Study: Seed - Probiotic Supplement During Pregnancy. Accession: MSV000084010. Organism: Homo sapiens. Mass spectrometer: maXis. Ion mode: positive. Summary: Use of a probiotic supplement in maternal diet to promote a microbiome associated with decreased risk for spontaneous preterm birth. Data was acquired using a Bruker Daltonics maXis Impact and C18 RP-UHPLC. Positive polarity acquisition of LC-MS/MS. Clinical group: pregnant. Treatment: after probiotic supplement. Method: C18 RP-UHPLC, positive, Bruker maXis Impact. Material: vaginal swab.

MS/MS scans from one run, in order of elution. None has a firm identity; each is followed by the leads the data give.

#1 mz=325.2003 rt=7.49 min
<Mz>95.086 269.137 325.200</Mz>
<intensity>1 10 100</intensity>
[M+Na]+ of C16H30O5; best candidate, uncertain: dibutyl 2-butoxybutanedioate, CCCCOC(=O)CC(OCCCC)C(=O)OCCCC. This ion alone may not settle the call.
Annotated peaks: 95.086 C7H11+; 269.137 C12H22NaO5+; 325.200 precursor

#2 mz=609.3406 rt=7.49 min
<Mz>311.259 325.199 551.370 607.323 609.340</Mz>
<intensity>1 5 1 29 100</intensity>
Best ion formula, uncertain: C34H50NaO8+.

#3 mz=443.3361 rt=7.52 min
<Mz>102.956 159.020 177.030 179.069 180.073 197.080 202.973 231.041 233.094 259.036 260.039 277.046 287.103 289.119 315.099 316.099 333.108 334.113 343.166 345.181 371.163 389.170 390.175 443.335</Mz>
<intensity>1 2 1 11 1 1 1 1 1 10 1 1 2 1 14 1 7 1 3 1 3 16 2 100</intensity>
Best ion formula, uncertain: C23H48NaO6+. This ion alone may not settle the call.

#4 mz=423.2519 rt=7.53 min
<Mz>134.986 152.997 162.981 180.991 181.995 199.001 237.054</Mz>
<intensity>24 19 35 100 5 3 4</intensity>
[M+H]+ of C20H39O7P; best candidate, uncertain: dibutyl 2-dibutoxyphosphorylbutanedioate, CCCCOC(=O)CC(C(=O)OCCCC)P(=O)(OCCCC)OCCCC. Likely class: Organic phosphonic acids and derivatives.
Annotated peaks: 134.986 C3H4O4P+; 152.997 C3H6O5P+; 162.981 C4H4O5P+; 180.991 C4H6O6P+; 237.054 C8H14O6P+
Ranked candidates for C20H39O7P [M+H]+: dibutyl 2-dibutoxyphosphorylbutanedioate, CCCCOC(=O)CC(C(=O)OCCCC)P(=O)(OCCCC)OCCCC: 64%; none of these: 36%

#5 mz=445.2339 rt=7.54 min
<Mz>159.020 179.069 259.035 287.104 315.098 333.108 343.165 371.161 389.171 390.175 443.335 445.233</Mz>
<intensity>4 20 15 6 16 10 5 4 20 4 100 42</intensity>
Best ion formula, uncertain: C20H39NaO7P+.

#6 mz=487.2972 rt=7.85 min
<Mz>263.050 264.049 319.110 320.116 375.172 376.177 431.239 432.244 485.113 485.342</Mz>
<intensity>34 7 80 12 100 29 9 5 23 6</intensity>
[M+H]+ of C29H43O4P; best candidate, uncertain: CC(C)(C)c1cc2c(c(C(C)(C)C)c1)OP(=O)(O)Oc1c(cc(C(C)(C)C)cc1C(C)(C)C)C2. Likely class: Organic phosphoric acids and derivatives.
Annotated peaks: 319.110 C17H20O4P+; 375.172 C21H28O4P+; 431.239 C25H36O4P+
Ranked candidates for C29H43O4P [M+H]+: CC(C)(C)c1cc2c(c(C(C)(C)C)c1)OP(=O)(O)Oc1c(cc(C(C)(C)C)cc1C(C)(C)C)C2: 58%; none of these: 42%

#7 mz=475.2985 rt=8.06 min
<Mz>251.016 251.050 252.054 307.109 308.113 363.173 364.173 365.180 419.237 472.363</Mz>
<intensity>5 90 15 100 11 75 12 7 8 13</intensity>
[M+H]+ of C28H43O4P; best candidate, uncertain: bis(2,4-ditert-butylphenyl) hydrogen phosphate, CC(C)(C)c1ccc(OP(=O)(O)Oc2ccc(C(C)(C)C)cc2C(C)(C)C)c(C(C)(C)C)c1. Likely class: Organic phosphoric acids and derivatives.
Annotated peaks: 307.109 C16H20O4P+; 363.173 C20H28O4P+; 419.237 C24H36O4P+
Ranked candidates for C28H43O4P [M+H]+: bis(2,4-ditert-butylphenyl) hydrogen phosphate, CC(C)(C)c1ccc(OP(=O)(O)Oc2ccc(C(C)(C)C)cc2C(C)(C)C)c(C(C)(C)C)c1: 57%; none of these: 43%

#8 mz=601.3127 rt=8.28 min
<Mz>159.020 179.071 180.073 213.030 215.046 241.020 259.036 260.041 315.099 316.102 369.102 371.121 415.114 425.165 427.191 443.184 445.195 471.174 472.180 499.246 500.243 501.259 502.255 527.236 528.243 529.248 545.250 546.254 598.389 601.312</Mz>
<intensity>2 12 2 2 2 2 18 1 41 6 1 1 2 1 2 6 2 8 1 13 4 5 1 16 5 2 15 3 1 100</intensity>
Likely formula C28H51O10P ([M+Na]+, ion C28H51NaO10P+).
Annotated peaks: 159.020 C4H9NaO3P+; 213.030 C7H11NaO4P+; 415.114 C16H25NaO9P+; 443.184 C19H33NaO8P+; 445.195 C19H35NaO8P+; 471.174 C20H33NaO9P+; 527.236 C24H41NaO9P+; 545.250 C24H43NaO10P+; 601.312 precursor

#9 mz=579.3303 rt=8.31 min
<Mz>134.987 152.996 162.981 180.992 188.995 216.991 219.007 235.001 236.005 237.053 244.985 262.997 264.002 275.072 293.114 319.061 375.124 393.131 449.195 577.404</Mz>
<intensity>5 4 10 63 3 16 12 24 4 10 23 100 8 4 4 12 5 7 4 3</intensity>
Likely formula C28H51O10P ([M+H]+, ion C28H52O10P+).
Annotated peaks: 134.987 C3H4O4P+; 152.996 C3H6O5P+; 162.981 C4H4O5P+; 180.992 C4H6O6P+; 216.991 C7H6O6P+; 235.001 C7H8O7P+; 237.053 C8H14O6P+; 244.985 C8H6O7P+; 393.131 C16H26O9P+; 449.195 C20H34O9P+
Ranked candidates for C28H51O10P [M+H]+: CCCCOC(=O)CC(C(=O)OCCCC)P(=O)(OCCCC)C(CC(=O)OCCCC)C(=O)OCCCC (in silico): 18%; none of these: 82%

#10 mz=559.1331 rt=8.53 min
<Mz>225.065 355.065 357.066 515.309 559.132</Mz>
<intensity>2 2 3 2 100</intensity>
Likely siloxane background ion. This scan alone may not settle the call.

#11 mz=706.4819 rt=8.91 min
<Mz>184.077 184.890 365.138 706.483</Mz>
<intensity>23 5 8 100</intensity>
Probably PC O-32:7, C40H68NO7P, as [M+H]+.
Annotated peaks: 184.077 C12H10NO+; 706.483 precursor

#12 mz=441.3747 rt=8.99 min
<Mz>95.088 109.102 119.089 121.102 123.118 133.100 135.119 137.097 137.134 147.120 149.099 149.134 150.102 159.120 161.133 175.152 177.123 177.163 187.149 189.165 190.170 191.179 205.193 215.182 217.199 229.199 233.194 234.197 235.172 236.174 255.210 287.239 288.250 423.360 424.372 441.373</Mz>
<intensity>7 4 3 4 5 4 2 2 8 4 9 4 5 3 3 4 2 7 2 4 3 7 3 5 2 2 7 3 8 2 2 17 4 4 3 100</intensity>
Tentatively 11-oxo-alpha-amyrin, CC1CCC2(C)CCC3(C)C(=CC(=O)C4C5(C)CCC(O)C(C)(C)C5CCC43C)C2C1C or a related isomer (C30H48O2, [M+H]+). Likely class: Prenol lipids.
Annotated peaks: 109.102 C8H13+; 121.102 C9H13+; 123.118 C9H15+; 135.119 C10H15+; 137.097 C9H13O+; 137.134 C10H17+; 149.134 C11H17+; 159.120 C12H15+; 161.133 C12H17+; 187.149 C14H19+; 189.165 C14H21+; 191.179 C14H23+; 215.182 C16H23+; 229.199 C17H25+; 235.172 C15H23O2+; 255.210 C19H27+; 287.239 C20H31O+; 423.360 C30H47O+; 441.373 precursor
Ranked candidates for C30H48O2 [M+H]+: 11-oxo-alpha-amyrin, CC1CCC2(C)CCC3(C)C(=CC(=O)C4C5(C)CCC(O)C(C)(C)C5CCC43C)C2C1C: 9%; 11-oxo-beta-amyrin, CC1(C)CCC2(C)CCC3(C)C(=CC(=O)C4C5(C)CCC(O)C(C)(C)C5CCC43C)C2C1: 7%; none of these: 84%

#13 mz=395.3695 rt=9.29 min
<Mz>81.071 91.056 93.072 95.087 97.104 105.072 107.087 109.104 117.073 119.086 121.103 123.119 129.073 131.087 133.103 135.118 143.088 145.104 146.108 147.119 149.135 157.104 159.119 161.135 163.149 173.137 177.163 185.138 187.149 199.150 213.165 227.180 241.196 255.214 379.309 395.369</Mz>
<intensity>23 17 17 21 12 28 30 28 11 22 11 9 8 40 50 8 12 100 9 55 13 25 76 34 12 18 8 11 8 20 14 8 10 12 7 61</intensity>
Likely formula C29H50O2 ([M+H-2H2O]+, ion C29H47+). Likely class: Steroids and steroid derivatives.
Annotated peaks: 81.071 C6H9+; 91.056 C7H7+; 93.072 C7H9+; 95.087 C7H11+; 105.072 C8H9+; 107.087 C8H11+; 109.104 C8H13+; 119.086 C9H11+; 121.103 C9H13+; 123.119 C9H15+; 131.087 C10H11+; 133.103 C10H13+; 135.118 C10H15+; 143.088 C11H11+; 145.104 C11H13+; 147.119 C11H15+; 149.135 C11H17+; 157.104 C12H13+; 159.119 C12H15+; 161.135 C12H17+; 163.149 C12H19+; 177.163 C13H21+; 187.149 C14H19+; 199.150 C15H19+; 213.165 C16H21+; 227.180 C17H23+; 241.196 C18H25+; 255.214 C19H27+; 395.369 precursor

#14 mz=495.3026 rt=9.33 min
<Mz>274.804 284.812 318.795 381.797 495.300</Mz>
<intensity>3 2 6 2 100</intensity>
Ion formula C29H45NaO3P+; adduct and structure open. This ion alone may not settle the call.

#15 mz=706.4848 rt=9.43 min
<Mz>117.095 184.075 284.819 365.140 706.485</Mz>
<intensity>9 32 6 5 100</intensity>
Probably PC O-32:7, C40H68NO7P, as [M+H]+.

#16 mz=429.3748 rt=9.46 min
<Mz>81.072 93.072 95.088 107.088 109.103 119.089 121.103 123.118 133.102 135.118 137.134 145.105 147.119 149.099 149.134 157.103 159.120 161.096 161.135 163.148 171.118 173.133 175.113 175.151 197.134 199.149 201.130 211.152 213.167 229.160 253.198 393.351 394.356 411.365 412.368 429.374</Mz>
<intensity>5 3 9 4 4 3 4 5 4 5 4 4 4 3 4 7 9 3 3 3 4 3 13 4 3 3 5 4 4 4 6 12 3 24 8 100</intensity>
Tentatively CCC(CCC(C)C1CCC2C3C(=O)C=C4CC(O)CCC4(C)C3CCC12C)C(C)C or a related isomer (C29H48O2, [M+H]+). Likely class: Steroids and steroid derivatives.
Annotated peaks: 81.072 C6H9+; 93.072 C7H9+; 107.088 C8H11+; 109.103 C8H13+; 121.103 C9H13+; 123.118 C9H15+; 133.102 C10H13+; 135.118 C10H15+; 137.134 C10H17+; 147.119 C11H15+; 149.134 C11H17+; 157.103 C12H13+; 159.120 C12H15+; 161.096 C11H13O+; 161.135 C12H17+; 163.148 C12H19+; 171.118 C13H15+; 173.133 C13H17+; 175.113 C12H15O+; 175.151 C13H19+; 197.134 C15H17+; 199.149 C15H19+; 201.130 C14H17O+; 213.167 C16H21+; 229.160 C16H21O+; 393.351 C29H45+; 411.365 C29H47O+; 429.374 precursor
Ranked candidates for C29H48O2 [M+H]+: CCC(CCC(C)C1CCC2C3C(=O)C=C4CC(O)CCC4(C)C3CCC12C)C(C)C: 24%; 6alpha-hydroxystigmast-4-en-3-one, CCC(CCC(C)C1CCC2C3CC(O)C4=CC(=O)CCC4(C)C3CCC12C)C(C)C: 10%; CCC(CCC(C)C1CCC2C3C(C=O)=C4CC(O)CCC4(C)C3CCC12C)C(C)C: 5%; none of these: 61%
